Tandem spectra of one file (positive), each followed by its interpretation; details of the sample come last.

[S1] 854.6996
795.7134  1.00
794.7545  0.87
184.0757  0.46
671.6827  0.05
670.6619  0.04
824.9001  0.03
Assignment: Tentative composition C50H97NO7P+. Eluted at 24.1 min.

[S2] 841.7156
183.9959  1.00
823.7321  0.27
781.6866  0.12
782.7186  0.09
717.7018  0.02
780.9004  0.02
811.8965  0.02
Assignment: Tentative composition C49H98N2O6P+. This scan alone may not settle the call. Eluted at 24.1 min.

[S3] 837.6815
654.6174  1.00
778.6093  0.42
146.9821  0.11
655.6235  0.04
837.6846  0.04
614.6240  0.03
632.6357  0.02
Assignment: Likely the lipid SM 42:1;O2 (C47H95N2O6P, [M+Na]+). Eluted at 24.3 min.
Fragment ions: 837.6846 C47H95N2NaO6P+ (precursor) | 778.6093 C44H86NNaO6P+ loss of C3H9N | 146.9821 C2H5NaO4P+

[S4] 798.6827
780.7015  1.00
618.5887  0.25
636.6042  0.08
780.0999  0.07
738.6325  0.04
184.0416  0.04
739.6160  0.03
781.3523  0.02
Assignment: Composition C47H92NO8+; not identified further. This scan alone may not settle the call. Much of the strong signal is not assigned to this ion. Eluted at 24.0 min.

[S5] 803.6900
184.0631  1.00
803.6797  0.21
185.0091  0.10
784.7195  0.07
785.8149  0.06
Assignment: Tentative composition C46H94N2O6P+. The selected precursor is its M+2 isotope peak. Eluted at 23.9 min.

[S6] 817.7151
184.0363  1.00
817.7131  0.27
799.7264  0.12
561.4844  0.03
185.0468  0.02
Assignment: C47H98N2O6P+; most likely C47H97N2O6P as [M+H]+. No structure assigned. Likely class: Sphingolipids. This scan alone may not settle the call. Eluted at 24.5 min.
Fragment ions: 817.7131 C47H98N2O6P+ (precursor) | 184.0363 C4H11NO5P+

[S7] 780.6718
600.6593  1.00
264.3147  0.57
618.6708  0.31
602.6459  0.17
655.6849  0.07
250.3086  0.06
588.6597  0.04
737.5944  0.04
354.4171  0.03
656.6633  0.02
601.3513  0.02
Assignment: C47H90NO7+; most likely C47H91NO8 as [M+H-H2O]+. No structure assigned. Likely class: Sphingolipids. This scan alone may not settle the call. Eluted at 24.0 min.

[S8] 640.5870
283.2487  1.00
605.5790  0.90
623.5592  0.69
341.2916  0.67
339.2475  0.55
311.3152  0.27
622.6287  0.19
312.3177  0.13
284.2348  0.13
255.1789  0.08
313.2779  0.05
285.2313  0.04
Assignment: Tentative composition C39H78NO5+. Eluted at 24.3 min.

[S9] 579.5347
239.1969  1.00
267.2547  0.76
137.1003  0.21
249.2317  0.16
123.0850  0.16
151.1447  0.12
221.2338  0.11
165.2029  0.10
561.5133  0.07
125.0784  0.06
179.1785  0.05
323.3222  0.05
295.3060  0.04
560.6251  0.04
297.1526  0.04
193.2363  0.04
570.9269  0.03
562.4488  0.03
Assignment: Composition C37H71O4+; not identified further. This scan alone may not settle the call. Eluted at 24.2 min.

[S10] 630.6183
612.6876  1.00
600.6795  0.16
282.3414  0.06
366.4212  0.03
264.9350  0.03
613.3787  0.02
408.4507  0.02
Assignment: Composition C42H80NO2+; not identified further. This scan alone may not settle the call. Much of the strong signal is not assigned to this ion. Eluted at 24.4 min.

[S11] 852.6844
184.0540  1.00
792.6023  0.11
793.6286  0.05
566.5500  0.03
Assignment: Tentative composition C50H95NO7P+. This scan alone may not settle the call. Eluted at 23.9 min.

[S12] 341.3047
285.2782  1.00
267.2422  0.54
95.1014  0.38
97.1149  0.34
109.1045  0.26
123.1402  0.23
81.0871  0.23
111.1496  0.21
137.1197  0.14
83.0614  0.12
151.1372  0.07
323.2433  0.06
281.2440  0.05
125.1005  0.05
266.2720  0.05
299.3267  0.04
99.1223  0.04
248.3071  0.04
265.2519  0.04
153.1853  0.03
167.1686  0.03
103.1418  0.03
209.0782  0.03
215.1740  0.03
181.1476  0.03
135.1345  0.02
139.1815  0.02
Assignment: Tentative composition C21H41O3+. Much of the strong signal is not assigned to this ion. Eluted at 24.3 min.

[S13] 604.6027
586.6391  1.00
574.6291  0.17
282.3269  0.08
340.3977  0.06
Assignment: Likely inorganic or metal-containing ion. Eluted at 24.5 min.

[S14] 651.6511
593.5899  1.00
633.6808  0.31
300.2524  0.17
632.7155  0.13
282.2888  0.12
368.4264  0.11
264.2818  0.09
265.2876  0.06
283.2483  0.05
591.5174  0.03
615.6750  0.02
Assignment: Likely inorganic or metal-containing ion. This scan alone may not settle the call. Eluted at 23.9 min.

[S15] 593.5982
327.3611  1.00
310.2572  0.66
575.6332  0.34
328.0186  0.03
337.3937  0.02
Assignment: Tentative composition C38H77N2O2+. This scan alone may not settle the call. Much of the strong signal is not assigned to this ion. Eluted at 23.9 min.

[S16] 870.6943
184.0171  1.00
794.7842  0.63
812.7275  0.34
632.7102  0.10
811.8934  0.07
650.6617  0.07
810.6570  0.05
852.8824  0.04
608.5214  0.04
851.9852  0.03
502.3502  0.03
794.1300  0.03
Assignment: Tentative composition C50H97NO8P+. This scan alone may not settle the call. Eluted at 24.4 min.

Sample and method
Sample origin: Homo sapiens
Instrument: LTQ Velos ETD
Material: blood plasma
Clinical group: reference population, no known metabolic disease
Method: LC-MS/MS lipidomics positive mode
Dataset: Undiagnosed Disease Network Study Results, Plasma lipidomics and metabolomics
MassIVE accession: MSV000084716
